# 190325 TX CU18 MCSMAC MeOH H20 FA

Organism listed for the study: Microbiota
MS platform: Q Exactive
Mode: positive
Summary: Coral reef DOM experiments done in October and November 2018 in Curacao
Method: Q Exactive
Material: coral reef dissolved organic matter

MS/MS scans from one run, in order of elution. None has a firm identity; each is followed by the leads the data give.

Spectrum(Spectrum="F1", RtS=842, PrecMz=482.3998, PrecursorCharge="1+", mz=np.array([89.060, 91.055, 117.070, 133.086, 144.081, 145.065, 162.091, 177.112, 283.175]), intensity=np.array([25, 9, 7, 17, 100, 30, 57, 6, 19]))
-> By mass alone: 162.091 C10H12NO+, 145.065 C10H9O+, 144.081 C10H10N+.

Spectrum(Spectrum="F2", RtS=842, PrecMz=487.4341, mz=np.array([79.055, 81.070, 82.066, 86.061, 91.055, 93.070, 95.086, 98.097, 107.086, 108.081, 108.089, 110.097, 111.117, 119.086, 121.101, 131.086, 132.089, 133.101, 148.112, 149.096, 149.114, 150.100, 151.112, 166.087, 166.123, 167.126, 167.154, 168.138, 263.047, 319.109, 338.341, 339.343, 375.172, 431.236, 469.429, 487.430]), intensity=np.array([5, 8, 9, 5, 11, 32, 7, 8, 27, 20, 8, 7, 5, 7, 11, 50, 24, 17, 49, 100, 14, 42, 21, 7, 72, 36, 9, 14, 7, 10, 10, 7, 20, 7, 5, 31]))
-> Ion formula probably C32H56NO2+. What was isolated is the M+1 isotope of that ion.

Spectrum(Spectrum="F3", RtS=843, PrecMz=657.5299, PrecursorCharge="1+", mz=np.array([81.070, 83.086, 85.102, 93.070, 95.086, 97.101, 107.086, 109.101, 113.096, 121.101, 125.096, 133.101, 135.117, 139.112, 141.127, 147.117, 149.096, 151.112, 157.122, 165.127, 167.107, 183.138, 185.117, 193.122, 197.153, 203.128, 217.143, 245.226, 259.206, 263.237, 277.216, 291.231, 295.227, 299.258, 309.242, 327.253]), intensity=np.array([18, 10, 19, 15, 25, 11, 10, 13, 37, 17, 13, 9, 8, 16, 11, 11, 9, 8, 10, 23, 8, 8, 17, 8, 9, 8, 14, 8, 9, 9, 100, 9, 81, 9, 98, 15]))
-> Fragments: 295.227 C18H31O3+, 277.216 C18H29O2+, 165.127 C11H17O+, 113.096 C7H13O+, 95.086 C7H11+, 85.102 C6H13+. Ion formula probably C38H73O8+.

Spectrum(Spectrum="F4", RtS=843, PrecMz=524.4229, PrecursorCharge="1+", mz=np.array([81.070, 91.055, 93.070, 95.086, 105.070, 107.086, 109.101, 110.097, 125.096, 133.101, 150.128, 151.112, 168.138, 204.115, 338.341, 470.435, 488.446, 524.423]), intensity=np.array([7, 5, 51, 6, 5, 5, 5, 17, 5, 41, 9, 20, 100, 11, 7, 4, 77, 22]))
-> By mass alone: 168.138 C10H18NO+, 133.101 C10H13+, 93.070 C7H9+.

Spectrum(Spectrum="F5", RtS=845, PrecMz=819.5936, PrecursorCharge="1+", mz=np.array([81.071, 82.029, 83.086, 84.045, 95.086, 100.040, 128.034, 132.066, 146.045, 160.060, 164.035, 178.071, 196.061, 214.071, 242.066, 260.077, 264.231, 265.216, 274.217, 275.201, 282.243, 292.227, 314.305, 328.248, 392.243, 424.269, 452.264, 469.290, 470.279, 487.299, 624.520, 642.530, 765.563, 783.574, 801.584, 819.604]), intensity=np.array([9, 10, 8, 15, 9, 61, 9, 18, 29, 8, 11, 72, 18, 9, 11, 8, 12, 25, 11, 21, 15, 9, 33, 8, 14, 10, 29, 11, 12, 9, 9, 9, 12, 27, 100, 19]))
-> Mass differences fit H2O to 801.584, 2 H2O to 783.574, 3 H2O to 765.563. By mass alone: 132.066 C5H10NO3+, 100.040 C4H6NO2+, 84.045 C4H6NO+.

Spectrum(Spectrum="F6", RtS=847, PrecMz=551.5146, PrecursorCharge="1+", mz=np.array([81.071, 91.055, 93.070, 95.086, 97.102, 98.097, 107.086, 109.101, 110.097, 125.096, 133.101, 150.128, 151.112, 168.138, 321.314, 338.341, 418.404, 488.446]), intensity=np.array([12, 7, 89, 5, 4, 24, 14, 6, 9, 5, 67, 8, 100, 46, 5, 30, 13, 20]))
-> Ranked ion formulas (unconfirmed): C34H67N2O3+ (91% of fragment height). Top candidate: [M+H]+ of C34H66N2O3. Assuming C34H67N2O3+: peaks explained: 151.112 C10H15O+, 93.070 C7H9+.

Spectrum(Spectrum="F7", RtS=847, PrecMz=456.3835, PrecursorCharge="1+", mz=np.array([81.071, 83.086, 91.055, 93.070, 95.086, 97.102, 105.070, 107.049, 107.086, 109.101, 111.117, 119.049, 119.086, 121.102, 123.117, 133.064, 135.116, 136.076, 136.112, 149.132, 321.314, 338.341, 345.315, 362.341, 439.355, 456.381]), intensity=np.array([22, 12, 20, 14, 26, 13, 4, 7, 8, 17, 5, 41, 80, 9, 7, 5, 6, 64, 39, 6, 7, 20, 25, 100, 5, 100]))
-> By mass alone: 136.112 C9H14N+, 136.076 C8H10NO+, 119.086 C9H11+.

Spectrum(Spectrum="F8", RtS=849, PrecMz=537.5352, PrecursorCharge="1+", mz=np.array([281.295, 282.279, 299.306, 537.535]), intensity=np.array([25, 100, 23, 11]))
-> Likely N-[2-(hexadecanoylamino)ethyl]hexadecanamide, CCCCCCCCCCCCCCCC(=O)NCCNC(=O)CCCCCCCCCCCCCCC or a close isomer (C34H68N2O2, [M+H]+).
Ranked candidates for C34H68N2O2 [M+H]+: N-[2-(hexadecanoylamino)ethyl]hexadecanamide, CCCCCCCCCCCCCCCC(=O)NCCNC(=O)CCCCCCCCCCCCCCC: 0.72 | 2-hexyl-N-[2-(2-hexyldecanoylamino)ethyl]decanamide, CCCCCCCCC(CCCCCC)C(=O)NCCNC(=O)C(CCCCCC)CCCCCCCC: 0.04 | other: 0.24

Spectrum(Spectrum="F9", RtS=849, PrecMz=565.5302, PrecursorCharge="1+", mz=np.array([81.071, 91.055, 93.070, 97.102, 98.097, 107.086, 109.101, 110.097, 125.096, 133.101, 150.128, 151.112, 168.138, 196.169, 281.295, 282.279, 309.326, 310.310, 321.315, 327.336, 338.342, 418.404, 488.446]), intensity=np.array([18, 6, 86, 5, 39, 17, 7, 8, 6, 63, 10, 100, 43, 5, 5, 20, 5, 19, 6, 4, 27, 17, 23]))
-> Ranked ion formulas (unconfirmed): C35H69N2O3+ (98% of fragment height). Top candidate: [M+H]+ of C35H68N2O3. By mass alone: 151.112 C10H15O+, 133.101 C10H13+, 93.070 C7H9+.

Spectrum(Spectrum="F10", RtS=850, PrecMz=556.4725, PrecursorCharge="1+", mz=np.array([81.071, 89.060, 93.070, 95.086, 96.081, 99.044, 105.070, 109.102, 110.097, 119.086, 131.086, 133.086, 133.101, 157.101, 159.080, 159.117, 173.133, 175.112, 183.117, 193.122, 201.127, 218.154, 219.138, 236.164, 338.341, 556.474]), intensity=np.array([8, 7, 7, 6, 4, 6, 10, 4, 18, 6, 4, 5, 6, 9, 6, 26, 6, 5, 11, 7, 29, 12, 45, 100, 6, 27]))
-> Ion formula probably C36H62NO3+.

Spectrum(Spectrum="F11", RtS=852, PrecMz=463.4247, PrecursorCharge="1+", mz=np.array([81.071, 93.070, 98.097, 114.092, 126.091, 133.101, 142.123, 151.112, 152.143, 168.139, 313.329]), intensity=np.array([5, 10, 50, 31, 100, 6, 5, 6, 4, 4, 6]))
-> Ranked ion formulas (unconfirmed): C29H55N2O2+ (86% of fragment height). By mass alone: 126.091 C7H12NO+, 114.092 C6H12NO+, 98.097 C6H12N+.

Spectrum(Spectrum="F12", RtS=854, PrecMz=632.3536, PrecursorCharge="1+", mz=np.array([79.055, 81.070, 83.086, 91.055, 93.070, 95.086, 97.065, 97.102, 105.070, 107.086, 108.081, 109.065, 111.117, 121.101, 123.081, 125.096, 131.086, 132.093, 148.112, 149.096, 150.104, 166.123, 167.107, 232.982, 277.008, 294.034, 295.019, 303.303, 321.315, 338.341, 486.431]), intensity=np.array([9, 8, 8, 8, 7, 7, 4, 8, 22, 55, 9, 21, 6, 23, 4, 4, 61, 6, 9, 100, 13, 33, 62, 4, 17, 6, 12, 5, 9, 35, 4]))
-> By mass alone: 149.096 C10H13O+, 131.086 C10H11+, 107.086 C8H11+.

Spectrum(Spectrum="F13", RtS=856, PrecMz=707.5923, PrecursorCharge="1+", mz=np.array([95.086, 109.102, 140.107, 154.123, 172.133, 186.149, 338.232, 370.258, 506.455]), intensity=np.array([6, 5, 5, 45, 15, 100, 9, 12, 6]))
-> By mass alone: 172.133 C9H18NO2+, 154.123 C9H16NO+, 95.086 C7H11+.

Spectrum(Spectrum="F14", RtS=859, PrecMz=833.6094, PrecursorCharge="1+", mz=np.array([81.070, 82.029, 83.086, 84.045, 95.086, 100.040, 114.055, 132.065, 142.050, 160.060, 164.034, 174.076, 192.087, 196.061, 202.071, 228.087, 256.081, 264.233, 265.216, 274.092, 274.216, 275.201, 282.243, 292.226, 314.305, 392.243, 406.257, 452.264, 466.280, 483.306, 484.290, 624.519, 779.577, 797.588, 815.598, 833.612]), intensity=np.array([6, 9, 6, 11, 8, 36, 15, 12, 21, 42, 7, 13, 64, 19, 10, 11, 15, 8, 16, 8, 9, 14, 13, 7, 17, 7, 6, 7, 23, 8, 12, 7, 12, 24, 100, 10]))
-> By mass alone: 142.050 C6H8NO3+, 114.055 C5H8NO2+, 100.040 C4H6NO2+.

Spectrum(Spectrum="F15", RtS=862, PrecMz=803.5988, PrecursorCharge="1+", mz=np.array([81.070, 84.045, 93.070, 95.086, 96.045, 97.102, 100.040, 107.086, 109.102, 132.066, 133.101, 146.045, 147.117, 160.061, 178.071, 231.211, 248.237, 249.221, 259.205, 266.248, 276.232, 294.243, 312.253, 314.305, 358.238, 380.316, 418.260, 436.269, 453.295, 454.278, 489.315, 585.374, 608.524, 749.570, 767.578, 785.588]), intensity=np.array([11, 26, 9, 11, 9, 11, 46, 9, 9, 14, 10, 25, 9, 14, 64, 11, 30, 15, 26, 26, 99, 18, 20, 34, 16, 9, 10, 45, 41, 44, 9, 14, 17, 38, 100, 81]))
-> Mass differences fit 2 H2O to 767.578, 3 H2O to 749.570. By mass alone: 160.061 C6H10NO4+, 100.040 C4H6NO2+, 84.045 C4H6NO+.
